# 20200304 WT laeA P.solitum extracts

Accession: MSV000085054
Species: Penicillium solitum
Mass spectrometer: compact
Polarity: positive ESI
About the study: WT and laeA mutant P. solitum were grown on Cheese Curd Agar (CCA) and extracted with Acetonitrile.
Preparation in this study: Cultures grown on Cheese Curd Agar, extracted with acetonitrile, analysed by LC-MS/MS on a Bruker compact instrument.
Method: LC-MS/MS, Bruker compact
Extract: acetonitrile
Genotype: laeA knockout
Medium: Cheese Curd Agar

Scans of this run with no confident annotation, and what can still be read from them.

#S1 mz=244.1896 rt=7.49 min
(95.0858,100.00) <C7H11+>
(96.0825,12.81)
(97.0652,35.52) <C6H9O+>
(97.1008,17.94) <C7H13+>
(100.0752,20.75)
(105.0666,16.44)
(107.0866,27.10) <C8H11+>
(108.0825,6.73)
(110.0958,5.33)
(111.0825,14.49)
(114.0958,7.48)
(115.9781,6.92)
(118.9796,5.89)
(121.1024,17.57) <C9H13+>
(124.1164,8.60)
(125.0953,17.57) <C8H13O+>
(126.0903,5.70)
(138.1259,7.20)
(147.1159,5.51) <C11H15+>
(180.1726,6.17) <C12H22N+>
(181.1600,6.82) <C12H21O+>
(183.9173,5.51)
-> Best ion formula, uncertain: C13H26NO3+. (p = 0.84)

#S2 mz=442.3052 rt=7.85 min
(95.0883,3.70)
(109.1015,3.08) <C8H13+>
(110.0720,22.96) <C5H8N3+>
(133.1028,3.51) <C10H13+>
(147.0696,3.31)
(147.1216,2.92)
(156.0767,65.48) <C6H10N3O2+>
(157.0811,5.26)
(203.1784,3.51) <C15H23+>
(213.1626,5.18) <C16H21+>
(229.2133,2.73)
(231.1678,3.39) <C11H23N2O3+>
(231.2090,4.60)
(232.1844,8.03)
(238.1391,2.69)
(269.2255,2.65)
(287.2390,15.28) <C20H31O+>
(288.2422,7.48)
(301.2097,3.00)
(396.3098,8.23)
(397.3104,3.67)
(442.3108,100.00) <C26H40N3O3+ precursor>
-> C26H40N3O3+; most likely C26H39N3O3 as [M+H]+. No structure assigned. (p = 0.73)

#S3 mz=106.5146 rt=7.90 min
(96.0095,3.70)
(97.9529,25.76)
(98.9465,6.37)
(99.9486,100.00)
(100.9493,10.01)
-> Reads as inorganic or metal-containing ion. (p = 0.80)
